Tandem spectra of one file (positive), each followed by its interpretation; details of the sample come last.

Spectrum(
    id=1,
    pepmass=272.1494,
    ions=[(111.044,100,"C6H7O2+ (loss of C7H15NO3)"),(113.996,41),(167.107,71,"C10H15O2+ (loss of C3H7NO3)"),(207.063,48),(209.117,58,"C12H17O3+ (loss of CH5NO2)")]
)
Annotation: Tentative composition C13H22NO5+. (p = 0.85). tR 4.5 min. Collision energy 30.

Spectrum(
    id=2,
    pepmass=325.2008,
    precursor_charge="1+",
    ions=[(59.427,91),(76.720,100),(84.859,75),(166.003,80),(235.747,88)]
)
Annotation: Composition C18H29O5+; not identified further. A better scan would help confirm this. Some main peaks are unassigned, so the spectrum may be mixed. The spectrum may be mixed. tR 4.4 min. Collision energy 30.

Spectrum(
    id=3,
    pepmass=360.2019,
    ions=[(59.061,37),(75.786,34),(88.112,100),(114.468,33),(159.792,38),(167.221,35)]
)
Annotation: Tentative composition C17H30NO7+. Another ion of the same compound would help confirm this. Some main peaks are unassigned, so the spectrum may be mixed. The spectrum may be mixed. tR 4.5 min. Collision energy 30.

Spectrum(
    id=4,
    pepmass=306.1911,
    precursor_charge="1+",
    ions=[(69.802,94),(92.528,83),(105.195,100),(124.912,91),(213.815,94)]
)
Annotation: Composition C14H28NO6+; not identified further. A better scan would help confirm this. Some main peaks are unassigned, so the spectrum may be mixed. tR 4.4 min. Collision energy 30.

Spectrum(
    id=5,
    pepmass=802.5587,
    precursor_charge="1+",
    ions=[(184.073,100,"C5H15NO4P+")]
)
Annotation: Tentative composition C43H81NO10P+. The spectrum may be mixed. tR 4.5 min. Collision energy 30.

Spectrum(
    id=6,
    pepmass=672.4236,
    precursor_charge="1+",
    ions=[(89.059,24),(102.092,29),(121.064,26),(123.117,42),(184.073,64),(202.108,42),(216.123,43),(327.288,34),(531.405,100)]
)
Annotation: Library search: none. No confident formula. Mass differences fit C2H8NO4P to 531.405. Small ions: 123.117 C9H15+, 121.064 C8H9O+, 102.092 C5H12NO+, 89.059 C4H9O2+. Often a marker: 89.059 (polyethylene glycol unit); isomers are possible. tR 4.4 min. Collision energy 30.

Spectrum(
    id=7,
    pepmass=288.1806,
    ions=[(55.146,14),(88.076,49,"C4H10NO+"),(106.086,100,"C4H12NO2+ (loss of C10H14O3)"),(227.201,34)]
)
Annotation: Tentative composition C14H26NO5+. A better scan would help confirm this. (p = 0.90) The spectrum may be mixed. tR 4.5 min. Collision energy 30.

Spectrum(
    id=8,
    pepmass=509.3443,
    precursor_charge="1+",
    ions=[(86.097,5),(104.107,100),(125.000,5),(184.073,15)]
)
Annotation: Tentative composition C27H50NaO7+. Another ion of the same compound would help confirm this. Some main peaks are unassigned, so the spectrum may be mixed. tR 4.4 min. Collision energy 30.

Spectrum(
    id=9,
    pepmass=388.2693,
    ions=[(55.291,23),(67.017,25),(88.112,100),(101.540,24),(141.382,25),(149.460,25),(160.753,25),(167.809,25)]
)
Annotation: Tentative composition C20H38NO6+. A better scan would help confirm this. Some main peaks are unassigned, so the spectrum may be mixed. The spectrum may be mixed. tR 4.4 min. Collision energy 30.

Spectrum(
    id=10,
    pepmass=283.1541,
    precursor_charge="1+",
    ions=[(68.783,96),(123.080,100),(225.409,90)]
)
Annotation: Tentative composition C15H23O5+. Another ion of the same compound would help confirm this. The spectrum may be mixed. tR 4.4 min. Collision energy 30.

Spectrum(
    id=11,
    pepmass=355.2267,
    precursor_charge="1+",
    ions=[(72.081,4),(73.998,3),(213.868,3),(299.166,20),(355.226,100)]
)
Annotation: Tentative composition C23H31O3+. A better scan would help confirm this. tR 4.4 min. Collision energy 30.

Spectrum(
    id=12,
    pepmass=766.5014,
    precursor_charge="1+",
    ions=[(86.096,4,"C5H12N+"),(184.073,100,"C5H15NO4P+")]
)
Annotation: Likely the lipid PC 34:6;O (C42H72NO9P, [M+H]+). (p = 0.82). tR 4.4 min. Collision energy 30.

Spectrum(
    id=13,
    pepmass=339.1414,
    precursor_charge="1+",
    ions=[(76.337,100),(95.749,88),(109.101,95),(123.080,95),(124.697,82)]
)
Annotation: Tentative composition C15H24NaO7+. Another ion of the same compound would help confirm this. Some main peaks are unassigned, so the spectrum may be mixed. The spectrum may be mixed. tR 4.4 min. Collision energy 30.

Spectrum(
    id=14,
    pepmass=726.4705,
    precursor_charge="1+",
    ions=[(184.073,100,"C5H15NO4P+")]
)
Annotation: Likely the lipid PS O-33:5 (C39H68NO9P, [M+H]+). (p = 0.71). tR 4.4 min. Collision energy 30.

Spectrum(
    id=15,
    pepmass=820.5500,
    ions=[(184.073,100,"C5H15NO4P+"),(185.076,5)]
)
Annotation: Likely the lipid PC 38:7;O (C46H78NO9P, [M+H]+). (p = 0.89). tR 4.4 min. Collision energy 30.

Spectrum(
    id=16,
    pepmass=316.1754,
    ions=[(56.035,53),(88.112,100),(111.044,75,"C6H7O2+"),(111.080,68,"C7H11O+"),(199.146,55),(293.183,63)]
)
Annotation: Tentative composition C15H26NO6+. (p = 0.53) The spectrum may be mixed. tR 4.4 min. Collision energy 30.

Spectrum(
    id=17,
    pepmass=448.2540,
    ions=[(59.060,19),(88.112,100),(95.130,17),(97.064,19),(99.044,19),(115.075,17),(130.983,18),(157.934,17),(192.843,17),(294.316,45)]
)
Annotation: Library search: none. No confident formula. Small ions: 115.075 C6H11O2+, 99.044 C5H7O2+, 97.064 C6H9O+, 88.112 C5H14N+, 59.060 C2H7N2+. The spectrum may be mixed. tR 4.4 min. Collision energy 30.

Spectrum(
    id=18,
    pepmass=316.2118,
    ions=[(102.092,77,"C5H12NO+"),(111.044,97,"C6H7O2+"),(120.116,65),(200.947,61),(216.123,60,"C10H18NO4+ (loss of C6H12O)"),(316.212,100,"precursor")]
)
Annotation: Tentative composition C16H30NO5+. (p = 0.88) The spectrum may be mixed. tR 4.4 min. Collision energy 30.
Candidates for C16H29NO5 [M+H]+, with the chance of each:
  COC(=O)CCC(=O)OCCN1C(C)(C)CC(O)CC1(C)C: 0.18
  not listed: 0.82

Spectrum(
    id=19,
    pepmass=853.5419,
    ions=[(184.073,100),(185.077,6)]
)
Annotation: Tentative composition C46H79NO11P+. What was isolated is the M+1 isotope of that ion. (p = 0.79). tR 4.4 min. Collision energy 30.

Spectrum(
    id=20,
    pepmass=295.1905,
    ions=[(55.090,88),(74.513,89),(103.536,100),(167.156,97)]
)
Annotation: Tentative composition C17H27O4+. A better scan would help confirm this. The spectrum may be mixed. tR 4.5 min. Collision energy 30.

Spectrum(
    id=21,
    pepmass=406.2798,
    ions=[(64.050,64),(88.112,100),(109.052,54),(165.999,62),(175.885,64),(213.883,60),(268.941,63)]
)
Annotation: Tentative composition C20H40NO7+. A better scan would help confirm this. Some main peaks are unassigned, so the spectrum may be mixed. The spectrum may be mixed. tR 4.4 min. Collision energy 30.

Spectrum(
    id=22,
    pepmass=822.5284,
    ions=[(86.096,4,"C5H12N+"),(184.073,100,"C5H15NO4P+")]
)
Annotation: Tentative composition C45H77NO10P+. tR 4.4 min. Collision energy 30.

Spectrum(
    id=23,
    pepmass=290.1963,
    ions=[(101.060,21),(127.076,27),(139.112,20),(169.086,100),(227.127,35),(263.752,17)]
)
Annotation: Tentative composition C14H28NO5+. Some main peaks are unassigned, so the spectrum may be mixed. The spectrum may be mixed. tR 4.5 min. Collision energy 30.

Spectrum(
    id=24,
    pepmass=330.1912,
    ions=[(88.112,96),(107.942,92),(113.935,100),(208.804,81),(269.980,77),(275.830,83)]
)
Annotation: Tentative composition C16H28NO6+. A better scan would help confirm this. Some main peaks are unassigned, so the spectrum may be mixed. The spectrum may be mixed. tR 4.5 min. Collision energy 30.

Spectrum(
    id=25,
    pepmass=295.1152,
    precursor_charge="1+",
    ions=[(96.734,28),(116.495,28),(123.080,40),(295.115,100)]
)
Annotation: Composition C13H20NaO6+; not identified further. Another ion of the same compound would help confirm this. The spectrum may be mixed. tR 4.4 min. Collision energy 30.

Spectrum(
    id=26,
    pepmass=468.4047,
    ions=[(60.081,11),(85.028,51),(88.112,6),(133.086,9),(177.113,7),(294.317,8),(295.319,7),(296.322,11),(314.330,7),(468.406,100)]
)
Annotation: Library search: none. Ranked ion formulas (unconfirmed): C28H54NO4+ (43% of fragment height). Assuming C28H54NO4+: assigned ions: 88.112 C5H14N+, 85.028 C4H5O2+, 60.081 C3H10N+. The spectrum may be mixed. tR 4.4 min. Collision energy 30.

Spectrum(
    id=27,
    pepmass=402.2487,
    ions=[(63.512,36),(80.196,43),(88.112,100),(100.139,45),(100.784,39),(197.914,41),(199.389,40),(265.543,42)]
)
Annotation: Tentative composition C20H36NO7+. A better scan would help confirm this. Some main peaks are unassigned, so the spectrum may be mixed. The spectrum may be mixed. tR 4.4 min. Collision energy 30.

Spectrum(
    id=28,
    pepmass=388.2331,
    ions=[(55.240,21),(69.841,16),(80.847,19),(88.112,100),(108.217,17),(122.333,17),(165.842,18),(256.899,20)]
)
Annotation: Tentative composition C19H34NO7+. Another ion of the same compound would help confirm this. Some main peaks are unassigned, so the spectrum may be mixed. The spectrum may be mixed. tR 4.4 min. Collision energy 30.

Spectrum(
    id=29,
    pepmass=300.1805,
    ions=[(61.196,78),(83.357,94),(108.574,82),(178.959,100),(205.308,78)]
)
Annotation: Tentative composition C15H26NO5+. A better scan would help confirm this. Some main peaks are unassigned, so the spectrum may be mixed. tR 4.4 min. Collision energy 30.

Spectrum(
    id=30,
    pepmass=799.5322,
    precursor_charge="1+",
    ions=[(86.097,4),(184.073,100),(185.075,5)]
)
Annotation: Tentative composition C43H77NO10P+. What was isolated is the M+1 isotope of that ion. (p = 0.83). tR 4.4 min. Collision energy 30.

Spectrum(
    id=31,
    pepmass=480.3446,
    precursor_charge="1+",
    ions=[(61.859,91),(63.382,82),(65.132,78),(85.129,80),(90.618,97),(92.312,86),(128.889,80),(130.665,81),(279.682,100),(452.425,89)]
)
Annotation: Composition C24H51NO6P+; not identified further. A better scan would help confirm this. Some main peaks are unassigned, so the spectrum may be mixed. The spectrum may be mixed. tR 4.4 min. Collision energy 30.

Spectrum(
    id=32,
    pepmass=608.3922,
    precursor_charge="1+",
    ions=[(72.040,10),(88.112,11,"C5H14N+"),(183.102,13,"C10H15O3+"),(184.073,69,"C5H15NO4P+"),(267.294,12),(341.305,100,"C21H41O3+"),(449.363,25,"C28H49O4+ (loss of C2H10NO5P)"),(450.248,11)]
)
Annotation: Tentative composition C30H59NO9P+. (p = 0.66). tR 4.4 min. Collision energy 30.

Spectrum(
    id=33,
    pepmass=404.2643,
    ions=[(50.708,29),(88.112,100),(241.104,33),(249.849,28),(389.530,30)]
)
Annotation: Tentative composition C20H38NO7+. A better scan would help confirm this. Some main peaks are unassigned, so the spectrum may be mixed. tR 4.4 min. Collision energy 30.

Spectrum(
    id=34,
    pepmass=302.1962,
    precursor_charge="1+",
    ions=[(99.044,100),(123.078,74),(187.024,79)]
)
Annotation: Composition C15H28NO5+; not identified further. A better scan would help confirm this. tR 4.4 min. Collision energy 30.

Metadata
Sample origin: Caenorhabditis elegans
Acquired on: Thermo Orbitrap ID-X Tribrid
Material: whole worms (day 1 adults)
Medium: NGM plates with OP50, 51 mM NaCl
Genotype: wild type
Method: positive mode lipidomics, C18
Time: day 1 adult
Sample: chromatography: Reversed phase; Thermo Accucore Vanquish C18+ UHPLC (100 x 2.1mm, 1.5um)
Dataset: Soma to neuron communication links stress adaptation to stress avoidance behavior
